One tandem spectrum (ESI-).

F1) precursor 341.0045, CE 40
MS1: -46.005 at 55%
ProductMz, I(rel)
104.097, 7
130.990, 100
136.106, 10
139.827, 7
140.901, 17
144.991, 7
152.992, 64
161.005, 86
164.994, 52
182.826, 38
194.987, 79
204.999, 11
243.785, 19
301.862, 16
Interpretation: Tentative formulas, best first: C15H8ClF2O5- (43% of fragment height). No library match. RT = 28.8 min

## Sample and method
MS platform: Agilent 6560 Ion Mobility
Run type: pooled QC
Method: negative mode, DDA, reversed phase lipidomics
Run details: chromatography: Reversed phase; Thermo Hypersil GOLD aQ (100 x 2.1mm,1.9um); material: Kidney
Study: Hypertonic stress promotes intracellular lipid accumulation via glutamine anaplerosis
